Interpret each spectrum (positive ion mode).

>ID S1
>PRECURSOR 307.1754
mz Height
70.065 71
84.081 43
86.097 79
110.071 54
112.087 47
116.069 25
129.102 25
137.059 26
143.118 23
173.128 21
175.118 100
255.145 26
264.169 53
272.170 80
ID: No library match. No confident formula. Losses from the precursor: HNCO to 264.169. Fragments with one fitting formula: 116.069 C5H10NO2+, 86.097 C5H12N+, 84.081 C5H10N+, 70.065 C4H8N+. tR 2.7 min.

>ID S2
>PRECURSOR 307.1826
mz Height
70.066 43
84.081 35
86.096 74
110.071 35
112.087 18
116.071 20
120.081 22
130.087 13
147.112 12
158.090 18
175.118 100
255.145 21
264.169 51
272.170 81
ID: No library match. No confident formula. Fragments with one fitting formula: 120.081 C8H10N+, 116.071 C5H10NO2+, 86.096 C5H12N+, 84.081 C5H10N+, 70.066 C4H8N+. tR 2.8 min.

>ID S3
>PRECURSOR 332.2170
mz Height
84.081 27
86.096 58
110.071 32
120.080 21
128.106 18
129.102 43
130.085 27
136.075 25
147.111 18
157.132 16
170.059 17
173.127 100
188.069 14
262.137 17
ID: Ion C15H30N3O5+, likely [M+H]+ of C15H29N3O5; structure open. tR 2.8 min.
Possible structures for C15H29N3O5 [M+H]+ (probability): 8% Ser-Leu-Leu, CC(C)CC(NC(=O)C(CC(C)C)NC(=O)C(N)CO)C(=O)O; 5% Ser-Leu-Ile, CCC(C)C(NC(=O)C(CC(C)C)NC(=O)C(N)CO)C(=O)O; 5% Ser-Ile-Ile, CCC(C)C(NC(=O)C(NC(=O)C(N)CO)C(C)CC)C(=O)O; 4% Ser-Ile-Leu, CCC(C)C(NC(=O)C(N)CO)C(=O)NC(CC(C)C)C(=O)O; 78% not listed
Annotated peaks: 262.137 C10H20N3O5+; 173.127 C8H17N2O2+; 170.059 C11H8NO+; 157.132 C8H17N2O+; 147.111 C6H15N2O2+; 136.075 C8H10NO+; 130.085 C6H12NO2+; 129.102 C6H13N2O+; 128.106 C7H14NO+; 120.080 C8H10N+; 110.071 C5H8N3+; 86.096 C5H12N+; 84.081 C5H10N+

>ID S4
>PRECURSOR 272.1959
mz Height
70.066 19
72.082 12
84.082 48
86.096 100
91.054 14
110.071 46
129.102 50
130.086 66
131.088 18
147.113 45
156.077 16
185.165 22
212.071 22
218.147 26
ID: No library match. Ranked ion formulas (unconfirmed): C13H26N3O3+ 0.39. Fragments with one fitting formula: 86.096 C5H12N+, 84.082 C5H10N+, 72.082 C4H10N+, 70.066 C4H8N+. tR 2.8 min.

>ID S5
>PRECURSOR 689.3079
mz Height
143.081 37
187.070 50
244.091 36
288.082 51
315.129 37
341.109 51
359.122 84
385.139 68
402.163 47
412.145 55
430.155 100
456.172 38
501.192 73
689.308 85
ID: Best ion formula, uncertain: C27H45N8O13+. tR 2.8 min.
Annotated peaks: 689.308 C27H45N8O13+ (precursor); 385.139 C9H21N8O9+; 143.081 C6H11N2O2+

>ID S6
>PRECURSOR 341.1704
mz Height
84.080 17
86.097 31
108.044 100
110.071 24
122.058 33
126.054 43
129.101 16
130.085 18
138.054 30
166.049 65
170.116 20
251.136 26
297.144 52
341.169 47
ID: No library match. Ranked ion formulas (unconfirmed): C16H25N2O6+ 0.11. Fragments with one fitting formula: 86.097 C5H12N+, 84.080 C5H10N+. tR 2.8 min.

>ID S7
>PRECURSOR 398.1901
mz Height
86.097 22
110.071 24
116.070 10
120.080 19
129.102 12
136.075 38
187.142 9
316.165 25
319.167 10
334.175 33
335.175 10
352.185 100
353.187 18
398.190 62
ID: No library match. Ranked ion formulas (unconfirmed): C18H28N3O7+ 0.62. The first would be C18H27N3O7 as [M+H]+. Under C18H28N3O7+: fragments: 352.185 C17H26N3O5+, 334.175 C17H24N3O4+, 319.167 C17H23N2O4+, 316.165 C17H22N3O3+, 187.142 C9H19N2O2+, 136.075 C8H10NO+, 129.102 C6H13N2O+, 120.080 C8H10N+, 116.070 C5H10NO2+, 110.071 C5H8N3+, 86.097 C5H12N+. Losses from the precursor: CH2O2 to 352.185, CH2O2 + H2O to 334.175. tR 2.9 min.

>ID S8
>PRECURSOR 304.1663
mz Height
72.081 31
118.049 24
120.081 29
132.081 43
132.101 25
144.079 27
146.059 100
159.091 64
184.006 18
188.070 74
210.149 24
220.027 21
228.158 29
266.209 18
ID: Tentatively Val-trp, CC(C)C(N)C(=O)NC(Cc1c[nH]c2ccccc12)C(=O)O or a related isomer (C16H21N3O3, [M+H]+). Likely class: Carboxylic acids and derivatives. tR 2.9 min.
Possible structures for C16H21N3O3 [M+H]+ (probability): 47% Val-trp, CC(C)C(N)C(=O)NC(Cc1c[nH]c2ccccc12)C(=O)O; 5% 2-(2-aminopentanoylamino)-3-(1H-indol-3-yl)propanoic acid, CCCC(N)C(=O)NC(Cc1c[nH]c2ccccc12)C(=O)O; 48% not listed
Annotated peaks: 210.149 C12H20NO2+; 188.070 C11H10NO2+; 159.091 C10H11N2+; 146.059 C9H8NO+; 144.079 C10H10N+; 132.101 C6H14NO2+; 132.081 C9H10N+; 120.081 C8H10N+; 118.049 C4H8NO3+; 72.081 C4H10N+

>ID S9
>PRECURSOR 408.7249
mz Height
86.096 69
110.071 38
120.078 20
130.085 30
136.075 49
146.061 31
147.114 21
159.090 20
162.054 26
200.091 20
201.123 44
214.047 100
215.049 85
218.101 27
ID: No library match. No confident formula. Fragments with one fitting formula: 86.096 C5H12N+. tR 2.9 min.

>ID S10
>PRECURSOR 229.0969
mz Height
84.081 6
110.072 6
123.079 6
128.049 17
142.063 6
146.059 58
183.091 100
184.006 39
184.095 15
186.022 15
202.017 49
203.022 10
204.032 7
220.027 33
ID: [M+H]+ of C13H12N2O2; best candidate, uncertain: CC1=NC(C(=O)O)Cc2c1[nH]c1ccccc21. This scan alone may not settle the call. tR 2.9 min.
Possible structures for C13H12N2O2 [M+H]+ (probability): 56% CC1=NC(C(=O)O)Cc2c1[nH]c1ccccc21; 44% not listed
Annotated peaks: 183.091 C12H11N2+; 146.059 C9H8NO+; 142.063 C10H8N+; 128.049 C9H6N+

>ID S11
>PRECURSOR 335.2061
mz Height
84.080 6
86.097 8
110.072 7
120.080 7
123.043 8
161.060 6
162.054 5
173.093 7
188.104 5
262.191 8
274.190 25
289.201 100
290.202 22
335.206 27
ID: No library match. Ranked ion formulas (unconfirmed): C17H27N4O3+ 0.34. Losses from the precursor: CH2O2 to 289.201. Fragments with one fitting formula: 86.097 C5H12N+, 84.080 C5H10N+. tR 2.9 min.

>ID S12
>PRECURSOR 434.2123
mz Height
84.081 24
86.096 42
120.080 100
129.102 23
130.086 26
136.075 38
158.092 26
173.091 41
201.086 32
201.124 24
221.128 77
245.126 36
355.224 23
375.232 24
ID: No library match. Ranked ion formulas (unconfirmed): C18H32N3O9+ 0.15. Fragments with one fitting formula: 86.096 C5H12N+, 84.081 C5H10N+. tR 2.9 min.

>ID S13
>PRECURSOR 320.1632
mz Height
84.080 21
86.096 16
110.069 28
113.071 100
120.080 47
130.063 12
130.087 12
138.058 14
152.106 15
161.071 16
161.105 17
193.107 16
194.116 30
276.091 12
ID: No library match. Ranked ion formulas (unconfirmed): C13H26N3O4S+ 0.11. Fragments with one fitting formula: 86.096 C5H12N+, 84.080 C5H10N+. tR 2.9 min.

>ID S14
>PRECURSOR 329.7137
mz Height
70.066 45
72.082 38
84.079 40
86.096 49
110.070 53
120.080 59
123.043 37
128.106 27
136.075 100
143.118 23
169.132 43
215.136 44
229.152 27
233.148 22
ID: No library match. No confident formula. Fragments with one fitting formula: 86.096 C5H12N+, 84.079 C5H10N+, 72.082 C4H10N+, 70.066 C4H8N+. tR 3.0 min.

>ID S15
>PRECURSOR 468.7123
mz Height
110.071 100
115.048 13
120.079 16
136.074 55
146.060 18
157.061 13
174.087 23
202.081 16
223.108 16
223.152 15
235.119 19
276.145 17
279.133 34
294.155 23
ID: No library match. No confident formula. Fragments with one fitting formula: 115.048 C4H7N2O2+. tR 3.0 min.

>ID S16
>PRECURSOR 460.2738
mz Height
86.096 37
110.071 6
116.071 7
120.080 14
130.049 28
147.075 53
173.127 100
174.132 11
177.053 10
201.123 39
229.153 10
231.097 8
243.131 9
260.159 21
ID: Ion C20H38N5O7+, likely [M+H]+ of C20H37N5O7; structure open. tR 3.0 min.
Annotated peaks: 260.159 C11H22N3O4+; 231.097 C9H15N2O5+; 229.153 C11H21N2O3+; 201.123 C9H17N2O3+; 177.053 C10H9O3+; 173.127 C8H17N2O2+; 147.075 C5H11N2O3+; 130.049 C5H8NO3+; 120.080 C8H10N+; 116.071 C5H10NO2+; 110.071 C5H8N3+; 86.096 C5H12N+

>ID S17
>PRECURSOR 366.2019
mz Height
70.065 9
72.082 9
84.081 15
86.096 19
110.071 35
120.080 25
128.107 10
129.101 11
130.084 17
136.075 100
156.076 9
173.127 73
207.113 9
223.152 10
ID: Ion C18H28N3O5+, likely [M+H]+ of C18H27N3O5; structure open. tR 3.0 min.
Annotated peaks: 223.152 C10H23O5+; 207.113 C11H15N2O2+; 173.127 C8H17N2O2+; 156.076 C6H10N3O2+; 136.075 C8H10NO+; 130.084 C6H12NO2+; 129.101 C6H13N2O+; 128.107 C7H14NO+; 120.080 C8H10N+; 110.071 C5H8N3+; 86.096 C5H12N+; 84.081 C5H10N+; 72.082 C4H10N+; 70.065 C4H8N+

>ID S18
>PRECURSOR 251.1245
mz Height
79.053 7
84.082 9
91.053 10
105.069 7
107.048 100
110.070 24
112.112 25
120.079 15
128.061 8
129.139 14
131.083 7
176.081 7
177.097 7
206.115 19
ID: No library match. No confident formula. Fragments with one fitting formula: 129.139 C7H17N2+, 84.082 C5H10N+. tR 3.0 min.

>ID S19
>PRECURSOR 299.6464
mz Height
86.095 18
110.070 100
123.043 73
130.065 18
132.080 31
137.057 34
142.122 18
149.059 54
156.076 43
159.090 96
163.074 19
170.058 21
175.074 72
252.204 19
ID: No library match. No confident formula. Fragments with one fitting formula: 86.095 C5H12N+. tR 3.0 min.

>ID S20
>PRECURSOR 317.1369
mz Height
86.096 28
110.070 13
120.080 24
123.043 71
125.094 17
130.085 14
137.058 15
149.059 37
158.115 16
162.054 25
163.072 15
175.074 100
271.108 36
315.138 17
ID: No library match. No confident formula. Fragments with one fitting formula: 86.096 C5H12N+. tR 3.0 min.

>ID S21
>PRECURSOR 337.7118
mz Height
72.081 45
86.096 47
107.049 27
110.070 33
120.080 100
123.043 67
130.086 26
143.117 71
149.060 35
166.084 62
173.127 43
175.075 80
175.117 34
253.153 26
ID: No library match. No confident formula. Fragments with one fitting formula: 86.096 C5H12N+, 72.081 C4H10N+. tR 3.0 min.

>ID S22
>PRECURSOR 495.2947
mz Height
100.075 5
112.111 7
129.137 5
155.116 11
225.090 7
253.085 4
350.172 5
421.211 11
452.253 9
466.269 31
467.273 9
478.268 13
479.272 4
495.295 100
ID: Ion C28H39N4O4+, likely [M+H]+ of C28H38N4O4; structure open. tR 3.1 min.
Possible structures for C28H38N4O4 [M+H]+ (probability): 17% O=C1CC2NCCCNCCCCN(CCCN1)C(=O)CCc1ccc(O)c(c1)Oc1ccc2cc1 (in silico); 83% not listed
Annotated peaks: 495.295 C28H39N4O4+ (precursor); 478.268 C28H36N3O4+; 466.269 C27H36N3O4+; 452.253 C26H34N3O4+; 421.211 C25H29N2O4+; 350.172 C22H24NO3+; 253.085 C16H13O3+; 225.090 C15H13O2+; 155.116 C8H15N2O+; 129.137 C7H17N2+; 112.111 C7H14N+; 100.075 C5H10NO+

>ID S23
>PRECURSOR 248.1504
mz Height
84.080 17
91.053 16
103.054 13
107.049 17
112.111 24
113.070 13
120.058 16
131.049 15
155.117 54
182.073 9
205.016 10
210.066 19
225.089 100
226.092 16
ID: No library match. No confident formula. Fragments with one fitting formula: 112.111 C7H14N+, 84.080 C5H10N+. tR 3.1 min.

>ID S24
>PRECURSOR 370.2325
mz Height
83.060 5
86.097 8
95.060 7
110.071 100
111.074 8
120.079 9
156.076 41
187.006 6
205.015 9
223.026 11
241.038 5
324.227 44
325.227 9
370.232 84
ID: Best ion formula, uncertain: C18H32N3O5+. tR 3.1 min.
Annotated peaks: 370.232 C18H32N3O5+ (precursor); 324.227 C17H30N3O3+; 156.076 C6H10N3O2+; 120.079 C8H10N+; 110.071 C5H8N3+; 95.060 C5H7N2+; 86.097 C5H12N+; 83.060 C4H7N2+

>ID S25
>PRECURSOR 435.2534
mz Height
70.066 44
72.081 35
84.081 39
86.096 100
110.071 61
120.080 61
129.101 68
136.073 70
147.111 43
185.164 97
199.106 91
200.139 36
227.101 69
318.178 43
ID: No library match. No confident formula. Fragments with one fitting formula: 147.111 C6H15N2O2+, 86.096 C5H12N+, 84.081 C5H10N+, 72.081 C4H10N+, 70.066 C4H8N+. tR 3.1 min.

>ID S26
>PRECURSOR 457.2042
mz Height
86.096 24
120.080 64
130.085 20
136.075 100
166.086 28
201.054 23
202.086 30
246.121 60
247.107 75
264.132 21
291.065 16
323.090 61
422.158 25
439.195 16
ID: Likely Gln-Tyr-Phe, NC(=O)CCC(N)C(=O)NC(Cc1ccc(O)cc1)C(=O)NC(Cc1ccccc1)C(=O)O or a close isomer (C23H28N4O6, [M+H]+). tR 3.1 min.
Possible structures for C23H28N4O6 [M+H]+ (probability): 76% Gln-Tyr-Phe, NC(=O)CCC(N)C(=O)NC(Cc1ccc(O)cc1)C(=O)NC(Cc1ccccc1)C(=O)O; 24% not listed
Annotated peaks: 439.195 C23H27N4O5+; 323.090 C19H15O5+; 264.132 C13H18N3O3+; 247.107 C13H15N2O3+; 246.121 C13H16N3O2+; 202.086 C12H12NO2+; 201.054 C12H9O3+; 166.086 C9H12NO2+; 136.075 C8H10NO+; 130.085 C6H12NO2+; 120.080 C8H10N+; 86.096 C5H12N+

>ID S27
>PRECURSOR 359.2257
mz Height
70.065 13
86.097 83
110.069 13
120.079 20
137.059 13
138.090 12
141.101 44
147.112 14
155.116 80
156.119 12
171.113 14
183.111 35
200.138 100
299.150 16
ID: Tentatively Asn-Ile-Leu, CCC(C)C(NC(=O)C(N)CC(N)=O)C(=O)NC(CC(C)C)C(=O)O or a related isomer (C16H30N4O5, [M+H]+). tR 3.1 min.
Annotated peaks: 200.138 C9H18N3O2+; 183.111 C9H15N2O2+; 171.113 C8H15N2O2+; 155.116 C8H15N2O+; 147.112 C6H15N2O2+; 141.101 C7H13N2O+; 137.059 C8H9O2+; 120.079 C8H10N+; 86.097 C5H12N+; 70.065 C4H8N+

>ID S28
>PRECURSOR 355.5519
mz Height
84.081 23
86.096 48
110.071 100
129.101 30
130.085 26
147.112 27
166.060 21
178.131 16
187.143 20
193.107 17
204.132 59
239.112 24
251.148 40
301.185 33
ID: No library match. No confident formula. Fragments with one fitting formula: 86.096 C5H12N+, 84.081 C5H10N+. tR 3.2 min.

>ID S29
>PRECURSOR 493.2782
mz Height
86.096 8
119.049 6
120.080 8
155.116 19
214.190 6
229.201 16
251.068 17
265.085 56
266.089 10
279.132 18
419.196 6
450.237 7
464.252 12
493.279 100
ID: Tentatively O=C1C2c3cc(ccc3OC2c2ccc(O)cc2)C2CC(O)=NCCCN1CCCCNCCCN2 or a related isomer (C28H36N4O4, [M+H]+). tR 3.2 min.
Possible structures for C28H36N4O4 [M+H]+ (probability): 35% O=C1C2c3cc(ccc3OC2c2ccc(O)cc2)C2CC(O)=NCCCN1CCCCNCCCN2; 12% O=C1CC2NCCCNCCCCN(CCCN1)C(=O)C=Cc1ccc(O)c(c1)Oc1ccc2cc1; 11% O=C1CC2NCCCNCCCCN(CCCN1)C(=O)C1c3c(cccc32)OC1c1ccc(O)cc1; 6% O=C1CC2NCCCCNCCCN(CCCN1)C(=O)C1c3cc2ccc3OC1c1ccc(O)cc1; 36% not listed
Annotated peaks: 493.279 C28H37N4O4+ (precursor); 464.252 C27H34N3O4+; 450.237 C26H32N3O4+; 419.196 C25H27N2O4+; 279.132 C14H19N2O4+; 265.085 C17H13O3+; 251.068 C16H11O3+; 229.201 C11H25N4O+; 214.190 C11H24N3O+; 155.116 C8H15N2O+; 120.080 C8H10N+; 119.049 C8H7O+; 86.096 C5H12N+

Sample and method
Species: Mus musculus
Mass spectrometer: maXis
Preparation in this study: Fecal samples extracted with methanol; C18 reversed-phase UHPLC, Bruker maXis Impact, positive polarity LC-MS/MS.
Sample metadata: method: C18 RP-UHPLC, positive mode, maXis Impact; extract: methanol; material: feces
Study: SEED Mouse Fecal
MassIVE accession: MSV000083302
